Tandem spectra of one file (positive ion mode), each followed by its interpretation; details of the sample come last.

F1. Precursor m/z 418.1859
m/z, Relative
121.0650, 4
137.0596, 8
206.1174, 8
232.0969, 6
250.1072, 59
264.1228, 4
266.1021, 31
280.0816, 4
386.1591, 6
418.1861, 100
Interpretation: Tentative composition C22H28NO7+. It comes off at 261 s.
Fragment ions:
- m/z 418.1861 C22H28NO7+ precursor
- m/z 386.1591 C21H24NO6+ (CH4O lost)
- m/z 280.0816 C13H14NO6+
- m/z 266.1021 C13H16NO5+
- m/z 264.1228 C14H18NO4+
- m/z 250.1072 C13H16NO4+
- m/z 232.0969 C13H14NO3+
- m/z 206.1174 C12H16NO2+
- m/z 121.0650 C8H9O+

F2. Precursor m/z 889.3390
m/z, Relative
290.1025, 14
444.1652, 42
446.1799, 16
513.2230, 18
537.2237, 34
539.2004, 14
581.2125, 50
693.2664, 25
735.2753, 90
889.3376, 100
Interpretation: Not annotated. It comes off at 262 s.

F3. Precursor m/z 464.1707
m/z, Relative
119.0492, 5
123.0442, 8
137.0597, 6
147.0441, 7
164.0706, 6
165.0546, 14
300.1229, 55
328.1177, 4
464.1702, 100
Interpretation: Tentative composition C26H26NO7+. It comes off at 273 s.
Fragment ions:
- m/z 464.1702 C26H26NO7+ precursor
- m/z 328.1177 C18H18NO5+
- m/z 300.1229 C17H18NO4+
- m/z 165.0546 C9H9O3+
- m/z 164.0706 C9H10NO2+
- m/z 147.0441 C9H7O2+
- m/z 123.0442 C7H7O2+
- m/z 119.0492 C8H7O+

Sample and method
Source: Olea europaea
Instrument: Orbitrap Fusion
Material: leaf
Setting: botanical garden, adult live plants
Project: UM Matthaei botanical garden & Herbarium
Tags: Plant peptides
